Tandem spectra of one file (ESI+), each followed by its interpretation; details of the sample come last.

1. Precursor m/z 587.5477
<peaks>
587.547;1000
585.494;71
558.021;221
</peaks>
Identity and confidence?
The ion is C36H72N2NaO2+. This ion alone may not settle the call. Observed at 639 s.

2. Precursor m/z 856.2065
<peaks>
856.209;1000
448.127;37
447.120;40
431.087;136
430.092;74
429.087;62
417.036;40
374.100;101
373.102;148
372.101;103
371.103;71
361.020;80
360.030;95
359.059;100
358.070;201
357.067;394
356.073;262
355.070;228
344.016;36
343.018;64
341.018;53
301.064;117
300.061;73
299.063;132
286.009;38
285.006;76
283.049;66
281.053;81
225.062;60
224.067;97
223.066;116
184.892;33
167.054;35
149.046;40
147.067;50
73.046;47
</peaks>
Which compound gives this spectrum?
Small ions: 149.046 C6H5N4O+, 147.067 C7H7N4+. Observed at 629 s.

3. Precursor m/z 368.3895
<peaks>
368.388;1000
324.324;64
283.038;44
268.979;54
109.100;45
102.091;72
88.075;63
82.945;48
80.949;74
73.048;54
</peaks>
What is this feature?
Best ion formula, uncertain: C24H50NO+. This scan alone may not settle the call. Observed at 630 s.

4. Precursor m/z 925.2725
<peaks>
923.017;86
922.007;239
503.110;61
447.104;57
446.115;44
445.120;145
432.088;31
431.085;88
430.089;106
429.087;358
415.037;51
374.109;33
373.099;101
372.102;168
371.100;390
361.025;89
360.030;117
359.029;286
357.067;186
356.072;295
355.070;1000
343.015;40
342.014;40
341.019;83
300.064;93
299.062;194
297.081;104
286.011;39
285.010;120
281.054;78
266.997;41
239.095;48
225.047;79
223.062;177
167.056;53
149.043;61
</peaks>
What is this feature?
Likely siloxane background ion. Confidence 0.95. Observed at 657 s.

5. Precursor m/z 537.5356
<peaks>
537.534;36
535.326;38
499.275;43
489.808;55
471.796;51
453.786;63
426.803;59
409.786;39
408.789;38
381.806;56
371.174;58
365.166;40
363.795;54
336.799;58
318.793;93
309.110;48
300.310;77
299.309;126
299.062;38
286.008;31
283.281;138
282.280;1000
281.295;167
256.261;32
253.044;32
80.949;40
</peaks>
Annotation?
Tentatively N-[2-(hexadecanoylamino)ethyl]hexadecanamide, CCCCCCCCCCCCCCCC(=O)NCCNC(=O)CCCCCCCCCCCCCCC or a related isomer (C34H68N2O2, [M+H]+). Confidence 0.64. Observed at 604 s.
Peak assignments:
- 281.295 C18H37N2+
- 282.280 C18H36NO+
- 537.534 precursor
Ranked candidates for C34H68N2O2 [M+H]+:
- N-[2-(hexadecanoylamino)ethyl]hexadecanamide, CCCCCCCCCCCCCCCC(=O)NCCNC(=O)CCCCCCCCCCCCCCC (0.64)
- other (0.36)

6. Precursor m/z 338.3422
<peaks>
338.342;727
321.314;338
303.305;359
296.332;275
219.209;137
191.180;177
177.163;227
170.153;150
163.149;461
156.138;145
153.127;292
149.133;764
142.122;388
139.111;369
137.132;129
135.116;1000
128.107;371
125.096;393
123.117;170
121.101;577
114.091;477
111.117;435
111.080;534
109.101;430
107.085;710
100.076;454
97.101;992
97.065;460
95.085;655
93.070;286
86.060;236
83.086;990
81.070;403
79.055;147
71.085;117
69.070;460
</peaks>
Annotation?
C22H44NO+; most likely C22H43NO as [M+H]+. No structure assigned. Confidence 0.96. Observed at 558 s.
Peak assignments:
- 69.070 C5H9+
- 71.085 C5H11+
- 79.055 C6H7+
- 81.070 C6H9+
- 83.086 C6H11+
- 86.060 C4H8NO+
- 93.070 C7H9+
- 95.085 C7H11+
- 97.065 C6H9O+
- 97.101 C7H13+
- 100.076 C5H10NO+
- 107.085 C8H11+
- 109.101 C8H13+
- 111.080 C7H11O+
- 111.117 C8H15+
- 114.091 C6H12NO+
- 121.101 C9H13+
- 123.117 C9H15+
- 125.096 C8H13O+
- 128.107 C7H14NO+
- 135.116 C10H15+
- 137.132 C10H17+
- 139.111 C9H15O+
- 142.122 C8H16NO+
- 149.133 C11H17+
- 153.127 C10H17O+
- 156.138 C9H18NO+
- 163.149 C12H19+
- 170.153 C10H20NO+
- 177.163 C13H21+
- 296.332 C20H42N+ (C2H2O lost)
- 303.305 C22H39+ (H2O + NH3 lost)
- 338.342 precursor

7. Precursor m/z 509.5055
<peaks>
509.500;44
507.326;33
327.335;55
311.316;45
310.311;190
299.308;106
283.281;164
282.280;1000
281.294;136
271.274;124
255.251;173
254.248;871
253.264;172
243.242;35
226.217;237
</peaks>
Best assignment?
Tentatively N-[2-(tetradecanoylamino)ethyl]hexadecanamide, CCCCCCCCCCCCCCCC(=O)NCCNC(=O)CCCCCCCCCCCCC or a related isomer (C32H64N2O2, [M+H]+). Class: Fatty Acyls. Confidence 0.50. Observed at 645 s.
Peak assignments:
- 226.217 C14H28NO+
- 253.264 C16H33N2+
- 254.248 C16H32NO+
- 271.274 C16H35N2O+
- 282.280 C18H36NO+
- 310.311 C20H40NO+
- 509.500 precursor
Ranked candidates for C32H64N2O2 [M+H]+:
- N-[2-(tetradecanoylamino)ethyl]hexadecanamide, CCCCCCCCCCCCCCCC(=O)NCCNC(=O)CCCCCCCCCCCCC (0.50)
- other (0.50)

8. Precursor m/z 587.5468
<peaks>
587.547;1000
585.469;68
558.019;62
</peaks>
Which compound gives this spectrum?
The ion is C36H72N2NaO2+. This ion alone may not settle the call. Observed at 599 s.

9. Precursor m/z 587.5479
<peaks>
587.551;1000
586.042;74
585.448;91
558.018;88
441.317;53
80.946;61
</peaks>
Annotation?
Likely inorganic or metal-containing ion. This scan alone may not settle the call. Confidence 0.73. Observed at 660 s.

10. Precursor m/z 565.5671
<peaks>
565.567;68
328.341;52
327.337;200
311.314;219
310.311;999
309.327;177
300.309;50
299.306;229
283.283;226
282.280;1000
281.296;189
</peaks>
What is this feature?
Likely N-[2-(hexadecanoylamino)ethyl]octadecanamide, CCCCCCCCCCCCCCCCCC(=O)NCCNC(=O)CCCCCCCCCCCCCCC or a close isomer (C36H72N2O2, [M+H]+). Confidence 0.73. Observed at 607 s.
Peak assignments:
- 281.296 C18H37N2+
- 282.280 C18H36NO+
- 299.306 C18H39N2O+
- 309.327 C20H41N2+
- 310.311 C20H40NO+
- 327.337 C20H43N2O+
- 565.567 precursor
Ranked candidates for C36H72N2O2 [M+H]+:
- N-[2-(hexadecanoylamino)ethyl]octadecanamide, CCCCCCCCCCCCCCCCCC(=O)NCCNC(=O)CCCCCCCCCCCCCCC (0.73)
- other (0.27)

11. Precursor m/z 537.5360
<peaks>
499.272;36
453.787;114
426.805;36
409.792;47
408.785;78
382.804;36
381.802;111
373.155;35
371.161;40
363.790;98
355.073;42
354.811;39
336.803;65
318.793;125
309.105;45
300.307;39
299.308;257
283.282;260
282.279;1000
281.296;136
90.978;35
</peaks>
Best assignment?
Tentatively N-[2-(hexadecanoylamino)ethyl]hexadecanamide, CCCCCCCCCCCCCCCC(=O)NCCNC(=O)CCCCCCCCCCCCCCC or a related isomer (C34H68N2O2, [M+H]+). Class: Fatty Acyls. Confidence 0.65. Observed at 639 s.
Peak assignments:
- 281.296 C18H37N2+
- 282.279 C18H36NO+
Ranked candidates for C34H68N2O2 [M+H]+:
- N-[2-(hexadecanoylamino)ethyl]hexadecanamide, CCCCCCCCCCCCCCCC(=O)NCCNC(=O)CCCCCCCCCCCCCCC (0.65)
- other (0.35)

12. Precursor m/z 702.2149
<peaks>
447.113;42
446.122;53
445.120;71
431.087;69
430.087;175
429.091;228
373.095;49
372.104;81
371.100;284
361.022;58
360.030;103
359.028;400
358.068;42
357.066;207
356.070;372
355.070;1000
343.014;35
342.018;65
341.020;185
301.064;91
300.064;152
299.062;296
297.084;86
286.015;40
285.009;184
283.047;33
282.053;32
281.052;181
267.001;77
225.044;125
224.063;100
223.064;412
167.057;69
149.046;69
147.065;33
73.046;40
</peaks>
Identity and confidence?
Small ions: 167.057 C6H7N4O2+, 149.046 C6H5N4O+. Observed at 573 s.

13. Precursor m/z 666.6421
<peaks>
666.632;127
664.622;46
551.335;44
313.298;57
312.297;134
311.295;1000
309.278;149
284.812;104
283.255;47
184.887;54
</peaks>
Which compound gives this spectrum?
Best ion formula, uncertain: C42H84NO4+. Confidence 0.64. Observed at 585 s.
Peak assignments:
- 309.278 C20H37O2+
- 311.295 C20H39O2+
Ranked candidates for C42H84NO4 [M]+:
- dimethylbis[2-(octadecanoyloxy)ethyl]azanium, CCCCCCCCCCCCCCCCCC(=O)OCC[N+](C)(C)CCOC(=O)CCCCCCCCCCCCCCCCC (0.30)
- other (0.70)

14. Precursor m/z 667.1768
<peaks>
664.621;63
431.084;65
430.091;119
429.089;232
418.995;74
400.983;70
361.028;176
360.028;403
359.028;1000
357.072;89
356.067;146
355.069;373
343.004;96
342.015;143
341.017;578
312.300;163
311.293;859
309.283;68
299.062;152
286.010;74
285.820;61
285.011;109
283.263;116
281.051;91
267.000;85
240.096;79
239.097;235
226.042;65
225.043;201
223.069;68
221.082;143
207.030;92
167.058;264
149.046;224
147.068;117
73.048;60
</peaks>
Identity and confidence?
Likely siloxane background ion. Confidence 0.95. Observed at 573 s.

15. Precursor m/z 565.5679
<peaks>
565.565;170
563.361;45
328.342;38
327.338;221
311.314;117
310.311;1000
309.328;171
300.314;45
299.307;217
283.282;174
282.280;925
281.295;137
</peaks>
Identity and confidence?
Likely N-[2-(hexadecanoylamino)ethyl]octadecanamide, CCCCCCCCCCCCCCCCCC(=O)NCCNC(=O)CCCCCCCCCCCCCCC or a close isomer (C36H72N2O2, [M+H]+). Confidence 0.73. Observed at 637 s.
Peak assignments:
- 281.295 C18H37N2+
- 282.280 C18H36NO+
- 299.307 C18H39N2O+
- 310.311 C20H40NO+
- 327.338 C20H43N2O+
- 565.565 precursor
Ranked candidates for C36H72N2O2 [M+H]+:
- N-[2-(hexadecanoylamino)ethyl]octadecanamide, CCCCCCCCCCCCCCCCCC(=O)NCCNC(=O)CCCCCCCCCCCCCCC (0.73)
- other (0.27)

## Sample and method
Species: Acinonyx jubatus
Mass spectrometer: maXis
Study design: Fecal metabolomes of captive cheetahs were profiled during a planned diet change, as part of a study of cheetah liver necrosis syndrome.
Extract: 50% methanol
Treatment: diet transition phase 2
Material: feces
Method: C18 UHPLC, maXis Q-TOF, positive mode
Data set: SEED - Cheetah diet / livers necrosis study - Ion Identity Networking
